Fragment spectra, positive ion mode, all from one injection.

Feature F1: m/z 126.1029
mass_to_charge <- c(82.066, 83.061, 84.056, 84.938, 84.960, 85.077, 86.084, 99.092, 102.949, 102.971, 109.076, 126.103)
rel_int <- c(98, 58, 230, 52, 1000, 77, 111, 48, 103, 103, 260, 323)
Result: Small ions: 109.076 C6H9N2+, 85.077 C4H9N2+, 83.061 C4H7N2+, 82.066 C5H8N+. Eluted at 1 s.

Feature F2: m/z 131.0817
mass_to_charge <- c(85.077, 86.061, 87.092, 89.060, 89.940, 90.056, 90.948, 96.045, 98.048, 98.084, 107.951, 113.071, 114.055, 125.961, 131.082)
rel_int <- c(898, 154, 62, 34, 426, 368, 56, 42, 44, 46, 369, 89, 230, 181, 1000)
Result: Small ions: 114.055 C5H8NO2+, 113.071 C5H9N2O+, 90.056 C3H8NO2+, 86.061 C4H8NO+, 85.077 C4H9N2+. Eluted at 1 s.

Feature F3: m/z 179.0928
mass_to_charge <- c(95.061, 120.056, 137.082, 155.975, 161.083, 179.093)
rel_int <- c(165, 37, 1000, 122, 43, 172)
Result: Small ions: 95.061 C5H7N2+. Eluted at 1 s.

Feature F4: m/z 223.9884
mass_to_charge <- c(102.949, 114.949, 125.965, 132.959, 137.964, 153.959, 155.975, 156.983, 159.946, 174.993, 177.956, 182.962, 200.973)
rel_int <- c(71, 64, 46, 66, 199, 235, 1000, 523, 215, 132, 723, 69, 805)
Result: Reads as inorganic or metal-containing ion. (p = 0.80). Eluted at 1 s.

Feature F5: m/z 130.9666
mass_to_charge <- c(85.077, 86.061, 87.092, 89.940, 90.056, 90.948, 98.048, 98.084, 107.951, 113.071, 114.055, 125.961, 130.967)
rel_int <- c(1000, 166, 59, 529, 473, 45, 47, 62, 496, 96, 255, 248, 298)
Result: Reads as inorganic or metal-containing ion. This scan alone may not settle the call. (p = 0.77). Eluted at 1 s.

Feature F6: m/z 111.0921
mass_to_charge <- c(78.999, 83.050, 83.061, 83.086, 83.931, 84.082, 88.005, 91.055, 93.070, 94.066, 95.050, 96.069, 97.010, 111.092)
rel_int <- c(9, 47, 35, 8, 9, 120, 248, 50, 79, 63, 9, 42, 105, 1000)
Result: Small ions: 94.066 C6H8N+, 84.082 C5H10N+, 83.061 C4H7N2+. Commonly read as 84.082 (lysine or pipecolate immonium), though other structures fit. Eluted at 2 s.

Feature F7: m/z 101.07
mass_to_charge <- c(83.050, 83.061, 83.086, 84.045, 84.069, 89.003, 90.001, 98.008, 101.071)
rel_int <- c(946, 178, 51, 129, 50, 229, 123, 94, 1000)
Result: Small ions: 84.045 C4H6NO+, 83.061 C4H7N2+. Eluted at 2 s.

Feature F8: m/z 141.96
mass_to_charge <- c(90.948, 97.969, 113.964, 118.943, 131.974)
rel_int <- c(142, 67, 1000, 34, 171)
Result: Reads as inorganic or metal-containing ion. (p = 0.80). Eluted at 2 s.

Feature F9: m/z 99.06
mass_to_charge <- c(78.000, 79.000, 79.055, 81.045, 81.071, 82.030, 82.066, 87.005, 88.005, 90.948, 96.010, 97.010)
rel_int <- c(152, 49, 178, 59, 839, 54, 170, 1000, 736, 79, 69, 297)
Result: Small ions: 79.055 C6H7+. Eluted at 2 s.

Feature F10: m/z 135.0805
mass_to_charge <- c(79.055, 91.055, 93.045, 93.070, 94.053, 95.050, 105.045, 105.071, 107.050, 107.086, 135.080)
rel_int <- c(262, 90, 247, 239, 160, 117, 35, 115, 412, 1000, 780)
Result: Small ions: 107.086 C8H11+, 105.071 C8H9+, 93.070 C7H9+, 91.055 C7H7+, 79.055 C6H7+. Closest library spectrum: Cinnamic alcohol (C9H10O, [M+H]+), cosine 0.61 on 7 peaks; too weak to name it. Eluted at 3 s.

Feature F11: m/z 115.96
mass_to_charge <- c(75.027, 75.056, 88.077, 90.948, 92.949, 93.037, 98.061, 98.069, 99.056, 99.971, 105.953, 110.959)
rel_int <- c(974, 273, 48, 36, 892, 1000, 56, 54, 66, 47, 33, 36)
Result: No confident match or formula. Eluted at 3 s.

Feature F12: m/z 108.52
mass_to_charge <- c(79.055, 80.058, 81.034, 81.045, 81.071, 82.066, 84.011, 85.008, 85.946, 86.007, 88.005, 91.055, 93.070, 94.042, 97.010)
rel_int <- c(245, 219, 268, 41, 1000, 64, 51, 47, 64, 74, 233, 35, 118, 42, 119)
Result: Unknown. Eluted at 4 s.

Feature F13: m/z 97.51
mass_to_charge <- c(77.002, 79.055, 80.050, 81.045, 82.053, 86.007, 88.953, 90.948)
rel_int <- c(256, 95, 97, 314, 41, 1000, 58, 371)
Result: No confident match or formula. Eluted at 5 s.

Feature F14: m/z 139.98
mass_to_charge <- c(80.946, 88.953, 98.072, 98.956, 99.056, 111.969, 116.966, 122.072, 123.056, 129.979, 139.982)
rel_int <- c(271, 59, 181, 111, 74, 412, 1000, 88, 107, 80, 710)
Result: Reads as inorganic or metal-containing ion. (p = 0.80). Eluted at 5 s.

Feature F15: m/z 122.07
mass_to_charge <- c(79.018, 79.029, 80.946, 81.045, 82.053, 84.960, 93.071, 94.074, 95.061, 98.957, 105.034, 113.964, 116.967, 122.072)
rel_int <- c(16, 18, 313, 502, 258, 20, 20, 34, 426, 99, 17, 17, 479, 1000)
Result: Small ions: 95.061 C5H7N2+. Eluted at 5 s.

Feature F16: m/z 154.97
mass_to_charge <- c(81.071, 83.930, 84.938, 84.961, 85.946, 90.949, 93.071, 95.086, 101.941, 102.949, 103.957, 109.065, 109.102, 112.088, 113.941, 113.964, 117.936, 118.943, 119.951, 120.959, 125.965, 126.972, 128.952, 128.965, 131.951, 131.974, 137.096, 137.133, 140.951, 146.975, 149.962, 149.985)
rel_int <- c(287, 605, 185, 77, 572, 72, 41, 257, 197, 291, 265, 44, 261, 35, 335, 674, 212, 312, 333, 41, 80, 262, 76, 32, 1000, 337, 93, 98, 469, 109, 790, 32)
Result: Unassigned. Eluted at 5 s.

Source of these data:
MS platform: Q Exactive
Method: Q Exactive
Run type: standard
Dose: 10 nM
Material: mixture of 137 standard compounds
Study: 137 Standarts QE No Background
Keywords: Calibration Curve, 137 Standards
